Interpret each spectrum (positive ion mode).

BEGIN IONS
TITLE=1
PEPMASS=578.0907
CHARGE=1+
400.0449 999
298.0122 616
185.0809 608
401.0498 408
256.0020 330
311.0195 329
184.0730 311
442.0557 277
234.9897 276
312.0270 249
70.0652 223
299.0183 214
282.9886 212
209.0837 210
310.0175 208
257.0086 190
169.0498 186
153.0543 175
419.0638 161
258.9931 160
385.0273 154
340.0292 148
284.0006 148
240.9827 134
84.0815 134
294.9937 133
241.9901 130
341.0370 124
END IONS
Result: Fragments with one fitting formula: 84.0815 C5H10N+, 70.0652 C4H8N+. Formula: undetermined. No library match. Elutes at 102 s.

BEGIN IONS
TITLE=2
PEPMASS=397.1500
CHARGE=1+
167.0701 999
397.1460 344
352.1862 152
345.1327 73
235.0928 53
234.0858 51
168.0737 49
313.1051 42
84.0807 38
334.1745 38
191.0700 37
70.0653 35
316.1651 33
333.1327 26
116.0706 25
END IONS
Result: [M+Na]+ of C17H26O9; a weak lead is Dihydrosyringin, COc1cc(CCCO)cc(OC)c1OC1OC(CO)C(O)C(O)C1O or something close to it. Estimated probability 0.52. Elutes at 101 s.
Structure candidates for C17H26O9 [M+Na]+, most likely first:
- 0.43 Dihydrosyringin, COc1cc(CCCO)cc(OC)c1OC1OC(CO)C(O)C(O)C1O
- 0.57 not listed
Peaks:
- 397.1460: precursor
- 235.0928: C11H16NaO4+
- 167.0701: C9H11O3+

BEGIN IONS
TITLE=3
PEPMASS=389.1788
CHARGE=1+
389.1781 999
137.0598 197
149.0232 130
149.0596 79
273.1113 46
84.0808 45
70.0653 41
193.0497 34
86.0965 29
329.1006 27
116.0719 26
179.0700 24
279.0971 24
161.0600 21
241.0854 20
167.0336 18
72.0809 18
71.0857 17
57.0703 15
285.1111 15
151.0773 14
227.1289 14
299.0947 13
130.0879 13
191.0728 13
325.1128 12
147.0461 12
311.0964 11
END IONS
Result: Fragments with one fitting formula: 86.0965 C5H12N+, 84.0808 C5H10N+, 72.0809 C4H10N+, 71.0857 C5H11+, 70.0653 C4H8N+, 57.0703 C4H9+. Formula: undetermined. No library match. Elutes at 99 s.

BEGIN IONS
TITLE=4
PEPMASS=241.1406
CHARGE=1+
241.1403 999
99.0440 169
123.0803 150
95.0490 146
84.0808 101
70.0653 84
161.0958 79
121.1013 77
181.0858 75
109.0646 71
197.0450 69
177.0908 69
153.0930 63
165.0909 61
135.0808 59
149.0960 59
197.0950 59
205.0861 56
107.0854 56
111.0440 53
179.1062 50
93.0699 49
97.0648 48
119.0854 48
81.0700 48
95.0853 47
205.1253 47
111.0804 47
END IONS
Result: Fragments with one fitting formula: 84.0808 C5H10N+, 70.0653 C4H8N+. Formula: undetermined. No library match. Elutes at 107 s.

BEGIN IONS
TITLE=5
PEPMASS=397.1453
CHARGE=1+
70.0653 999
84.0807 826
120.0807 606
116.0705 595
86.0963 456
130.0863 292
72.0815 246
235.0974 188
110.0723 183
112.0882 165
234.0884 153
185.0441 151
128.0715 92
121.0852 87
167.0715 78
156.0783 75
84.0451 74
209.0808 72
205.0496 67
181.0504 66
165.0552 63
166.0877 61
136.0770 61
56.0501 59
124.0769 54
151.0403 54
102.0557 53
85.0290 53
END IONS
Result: Fragments with one fitting formula: 128.0715 C6H10NO2+, 120.0807 C8H10N+, 116.0705 C5H10NO2+, 102.0557 C4H8NO2+, 86.0963 C5H12N+, 85.0290 C4H5O2+, 84.0807 C5H10N+, 84.0451 C4H6NO+, 72.0815 C4H10N+, 70.0653 C4H8N+, 56.0501 C3H6N+. Candidate ion formulas, none certain: C14H25N2O11+, score 0.20. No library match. Elutes at 111 s.

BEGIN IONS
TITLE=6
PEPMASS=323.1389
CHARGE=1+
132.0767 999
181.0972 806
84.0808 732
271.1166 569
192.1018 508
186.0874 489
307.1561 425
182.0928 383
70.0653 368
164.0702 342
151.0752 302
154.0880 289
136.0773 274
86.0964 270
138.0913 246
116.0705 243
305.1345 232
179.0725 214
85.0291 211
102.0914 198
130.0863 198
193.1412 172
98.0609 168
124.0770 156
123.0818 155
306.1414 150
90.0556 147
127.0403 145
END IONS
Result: Fragments with one fitting formula: 116.0705 C5H10NO2+, 98.0609 C5H8NO+, 90.0556 C3H8NO2+, 86.0964 C5H12N+, 85.0291 C4H5O2+, 84.0808 C5H10N+, 70.0653 C4H8N+. Formula: undetermined. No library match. Elutes at 108 s.

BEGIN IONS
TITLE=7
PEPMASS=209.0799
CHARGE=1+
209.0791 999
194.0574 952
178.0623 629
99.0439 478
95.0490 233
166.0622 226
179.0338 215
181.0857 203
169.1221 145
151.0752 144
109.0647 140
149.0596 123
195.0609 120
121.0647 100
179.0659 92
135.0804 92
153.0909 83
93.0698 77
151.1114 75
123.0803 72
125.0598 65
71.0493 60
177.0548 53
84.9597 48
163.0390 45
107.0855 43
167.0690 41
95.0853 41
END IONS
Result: Likely formula C11H12O4 ([M+H]+, ion C11H13O4+). Estimated probability 0.82. Elutes at 99 s.
Structure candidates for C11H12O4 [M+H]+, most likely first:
- 0.21 4,6,7-trimethoxy-1-benzofuran, COc1cc(OC)c2ccoc2c1OC
- 0.04 4,5,7-trimethoxy-2-benzofuran, COc1cc(OC)c2cocc2c1OC
- 0.04 4,5,6-trimethoxy-1-benzofuran, COc1cc2occc2c(OC)c1OC
- 0.71 not listed
Peaks:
- 209.0791: precursor
- 194.0574: C10H10O4+•
- 181.0857: C10H13O3+
- 179.0338: C9H7O4+
- 178.0623: C10H10O3+•
- 177.0548: C10H9O3+
- 167.0690: C9H11O3+
- 166.0622: C9H10O3+•
- 163.0390: C9H7O3+
- 153.0909: C9H13O2+
- 151.0752: C9H11O2+
- 149.0596: C9H9O2+
- 135.0804: C9H11O+
- 125.0598: C7H9O2+
- 123.0803: C8H11O+
- 121.0647: C8H9O+
- 109.0647: C7H9O+
- 107.0855: C8H11+
- 99.0439: C5H7O2+
- 95.0853: C7H11+
- 95.0490: C6H7O+
- 93.0698: C7H9+
- 71.0493: C4H7O+

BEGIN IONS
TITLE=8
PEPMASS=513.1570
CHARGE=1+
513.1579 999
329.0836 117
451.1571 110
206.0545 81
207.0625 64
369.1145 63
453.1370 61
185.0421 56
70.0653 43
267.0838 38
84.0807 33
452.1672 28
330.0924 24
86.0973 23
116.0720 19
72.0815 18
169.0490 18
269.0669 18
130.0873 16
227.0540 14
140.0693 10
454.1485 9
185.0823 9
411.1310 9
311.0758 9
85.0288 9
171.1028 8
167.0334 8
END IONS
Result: Mass differences fit C2H4O2 to 453.1370. Fragments with one fitting formula: 130.0873 C6H12NO2+, 86.0973 C5H12N+, 85.0288 C4H5O2+, 84.0807 C5H10N+, 72.0815 C4H10N+, 70.0653 C4H8N+. Formula: undetermined. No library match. Elutes at 97 s.

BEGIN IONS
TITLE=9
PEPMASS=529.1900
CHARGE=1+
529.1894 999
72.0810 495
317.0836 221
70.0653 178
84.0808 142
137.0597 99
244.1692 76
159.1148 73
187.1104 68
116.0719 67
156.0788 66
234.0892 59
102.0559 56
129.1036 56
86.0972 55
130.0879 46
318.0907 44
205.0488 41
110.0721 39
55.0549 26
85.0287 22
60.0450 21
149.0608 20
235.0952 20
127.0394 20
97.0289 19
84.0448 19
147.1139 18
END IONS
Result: Tentative composition C27H23F2N8O2+. Estimated probability 0.58. Elutes at 106 s.
Structure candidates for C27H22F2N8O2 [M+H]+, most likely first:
- 0.21 O=C(Nc1cn2nc(-c3c(-c4ccc(F)cc4)ncn3CC(=O)N3CCCC3)ccc2n1)c1ccnc(F)c1
- 0.79 not listed
Peaks:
- 529.1894: precursor
- 149.0608: C9H9O2+
- 137.0597: C8H9O2+
- 102.0559: C4H8NO2+
- 86.0972: C5H12N+
- 85.0287: C4H5O2+
- 84.0808: C5H10N+
- 72.0810: C4H10N+
- 70.0653: C4H8N+
- 60.0450: C2H6NO+
- 55.0549: C4H7+

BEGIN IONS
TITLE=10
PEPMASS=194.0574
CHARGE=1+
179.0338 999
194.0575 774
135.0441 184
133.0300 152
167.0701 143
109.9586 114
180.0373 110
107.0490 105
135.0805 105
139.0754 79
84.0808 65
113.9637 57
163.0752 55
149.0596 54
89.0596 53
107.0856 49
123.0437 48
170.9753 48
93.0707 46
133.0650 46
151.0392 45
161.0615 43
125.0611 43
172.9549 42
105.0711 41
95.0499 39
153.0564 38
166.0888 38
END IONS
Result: Probably not a sample metabolite as such: calcium adduct ion, CaC5H13N3ONa+. Estimated probability 0.57. Elutes at 101 s.

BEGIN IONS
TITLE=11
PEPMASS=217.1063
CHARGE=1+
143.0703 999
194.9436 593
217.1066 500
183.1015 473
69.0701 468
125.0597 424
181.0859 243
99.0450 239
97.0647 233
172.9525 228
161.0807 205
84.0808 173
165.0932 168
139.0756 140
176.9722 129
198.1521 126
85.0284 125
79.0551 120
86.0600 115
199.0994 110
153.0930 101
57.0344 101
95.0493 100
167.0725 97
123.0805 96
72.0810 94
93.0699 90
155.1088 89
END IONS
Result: Mass differences fit 2 H2O to 181.0859. Fragments with one fitting formula: 99.0450 C5H7O2+, 93.0699 C7H9+, 86.0600 C4H8NO+, 85.0284 C4H5O2+, 84.0808 C5H10N+, 79.0551 C6H7+, 72.0810 C4H10N+, 69.0701 C5H9+, 57.0344 C3H5O+. Formula: undetermined. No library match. Elutes at 99 s.

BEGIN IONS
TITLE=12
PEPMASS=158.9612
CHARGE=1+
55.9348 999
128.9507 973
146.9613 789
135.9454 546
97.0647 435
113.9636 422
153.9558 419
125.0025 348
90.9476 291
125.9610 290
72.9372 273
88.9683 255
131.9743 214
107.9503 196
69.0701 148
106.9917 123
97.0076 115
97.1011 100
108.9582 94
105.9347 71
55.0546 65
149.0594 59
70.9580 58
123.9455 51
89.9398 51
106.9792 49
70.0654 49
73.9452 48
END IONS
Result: Reads as inorganic or metal-containing ion. Estimated probability 0.80. Elutes at 100 s.

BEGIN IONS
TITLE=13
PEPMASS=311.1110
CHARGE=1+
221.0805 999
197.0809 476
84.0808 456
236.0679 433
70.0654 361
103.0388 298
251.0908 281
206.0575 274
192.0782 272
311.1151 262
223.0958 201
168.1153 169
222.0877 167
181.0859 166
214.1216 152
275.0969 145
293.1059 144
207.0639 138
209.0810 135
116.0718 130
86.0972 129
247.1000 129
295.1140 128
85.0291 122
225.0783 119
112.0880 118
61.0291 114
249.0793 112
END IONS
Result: Mass differences fit C2H4O2 to 251.0908. Fragments with one fitting formula: 103.0388 C4H7O3+, 86.0972 C5H12N+, 85.0291 C4H5O2+, 84.0808 C5H10N+, 70.0654 C4H8N+, 61.0291 C2H5O2+. Formula: undetermined. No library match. Elutes at 100 s.

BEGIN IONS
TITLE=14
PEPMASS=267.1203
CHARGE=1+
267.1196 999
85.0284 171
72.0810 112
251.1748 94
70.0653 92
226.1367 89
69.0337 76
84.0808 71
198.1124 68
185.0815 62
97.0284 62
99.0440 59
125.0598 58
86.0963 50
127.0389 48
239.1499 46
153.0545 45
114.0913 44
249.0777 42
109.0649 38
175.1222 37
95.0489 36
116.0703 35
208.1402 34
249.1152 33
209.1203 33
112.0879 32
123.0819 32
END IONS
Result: Fragments with one fitting formula: 116.0703 C5H10NO2+, 86.0963 C5H12N+, 85.0284 C4H5O2+, 84.0808 C5H10N+, 72.0810 C4H10N+, 70.0653 C4H8N+. Formula: undetermined. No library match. Elutes at 106 s.

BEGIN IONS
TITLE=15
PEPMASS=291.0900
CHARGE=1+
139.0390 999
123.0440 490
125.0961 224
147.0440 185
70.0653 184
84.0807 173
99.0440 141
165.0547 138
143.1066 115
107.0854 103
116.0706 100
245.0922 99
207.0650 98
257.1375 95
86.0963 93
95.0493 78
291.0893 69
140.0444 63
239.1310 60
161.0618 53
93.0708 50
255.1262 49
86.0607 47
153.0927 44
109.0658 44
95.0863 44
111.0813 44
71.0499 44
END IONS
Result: Fragments with one fitting formula: 107.0854 C8H11+, 93.0708 C7H9+, 86.0963 C5H12N+, 84.0807 C5H10N+, 70.0653 C4H8N+. Candidate ion formulas, none certain: C14H16N2O3P+, score 0.09. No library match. Elutes at 109 s.

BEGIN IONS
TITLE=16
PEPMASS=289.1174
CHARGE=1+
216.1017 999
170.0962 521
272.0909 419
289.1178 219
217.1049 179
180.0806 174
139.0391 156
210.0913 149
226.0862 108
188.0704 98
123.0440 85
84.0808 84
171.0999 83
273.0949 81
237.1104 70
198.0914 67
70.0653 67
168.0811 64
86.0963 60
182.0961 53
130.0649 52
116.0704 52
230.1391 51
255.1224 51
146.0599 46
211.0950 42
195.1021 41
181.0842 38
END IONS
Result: [M+H]+ of C15H16N2O4; best candidate, uncertain: O=C(O)CCC1NC(C(=O)O)Cc2c1[nH]c1ccccc21. Likely class: Harmala alkaloids. Estimated probability 0.55. Elutes at 105 s.
Structure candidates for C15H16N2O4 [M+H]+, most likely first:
- 0.55 O=C(O)CCC1NC(C(=O)O)Cc2c1[nH]c1ccccc21
- 0.04 O=C(O)CCC1(C(=O)O)NCCc2c1[nH]c1ccccc21
- 0.41 not listed
Peaks:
- 289.1178: precursor
- 272.0909: C15H14NO4+
- 226.0862: C14H12NO2+
- 216.1017: C13H14NO2+
- 210.0913: C14H12NO+
- 198.0914: C13H12NO+
- 195.1021: C11H15O3+
- 188.0704: C11H10NO2+
- 182.0961: C13H12N+
- 180.0806: C13H10N+
- 170.0962: C12H12N+
- 168.0811: C12H10N+
- 146.0599: C9H8NO+
- 139.0391: C7H7O3+
- 130.0649: C9H8N+
- 123.0440: C7H7O2+
- 116.0704: C5H10NO2+
- 86.0963: C5H12N+
- 84.0808: C5H10N+
- 70.0653: C4H8N+

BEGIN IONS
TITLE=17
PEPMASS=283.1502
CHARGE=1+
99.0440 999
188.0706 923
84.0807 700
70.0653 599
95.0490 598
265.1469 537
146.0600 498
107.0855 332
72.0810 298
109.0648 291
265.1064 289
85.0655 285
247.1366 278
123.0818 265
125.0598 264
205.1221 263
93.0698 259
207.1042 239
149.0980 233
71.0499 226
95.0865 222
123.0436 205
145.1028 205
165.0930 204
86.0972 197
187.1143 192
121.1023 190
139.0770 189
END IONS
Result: Fragments with one fitting formula: 107.0855 C8H11+, 95.0865 C7H11+, 93.0698 C7H9+, 86.0972 C5H12N+, 85.0655 C5H9O+, 84.0807 C5H10N+, 72.0810 C4H10N+, 71.0499 C4H7O+, 70.0653 C4H8N+. Formula: undetermined. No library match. Elutes at 106 s.

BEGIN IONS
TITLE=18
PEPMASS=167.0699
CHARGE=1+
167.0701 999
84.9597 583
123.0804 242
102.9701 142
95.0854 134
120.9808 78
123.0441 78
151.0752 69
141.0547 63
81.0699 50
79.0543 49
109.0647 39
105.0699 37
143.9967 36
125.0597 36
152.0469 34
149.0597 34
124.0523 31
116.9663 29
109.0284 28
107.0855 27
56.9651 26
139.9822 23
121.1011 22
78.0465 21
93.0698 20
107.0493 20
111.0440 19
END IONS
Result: Likely formula C9H10O3 ([M+H]+, ion C9H11O3+). Elutes at 100 s.

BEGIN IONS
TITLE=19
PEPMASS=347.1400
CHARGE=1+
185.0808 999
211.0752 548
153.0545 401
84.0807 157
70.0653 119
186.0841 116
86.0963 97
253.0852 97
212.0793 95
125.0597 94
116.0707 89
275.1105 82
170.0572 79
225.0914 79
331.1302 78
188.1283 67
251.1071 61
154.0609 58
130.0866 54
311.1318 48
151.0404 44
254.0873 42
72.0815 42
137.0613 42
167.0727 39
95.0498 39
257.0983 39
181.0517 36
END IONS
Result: Fragments with one fitting formula: 130.0866 C6H12NO2+, 116.0707 C5H10NO2+, 86.0963 C5H12N+, 84.0807 C5H10N+, 70.0653 C4H8N+. Formula: undetermined. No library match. Elutes at 107 s.

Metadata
Source: Homo sapiens
Instrument: Q Exactive
Preparation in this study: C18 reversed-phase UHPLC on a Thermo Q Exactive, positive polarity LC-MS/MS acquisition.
Material: feces
Method: C18 RP-UHPLC, positive mode, Q Exactive
Dataset: ONR HumanStudy
Keywords: Sleep
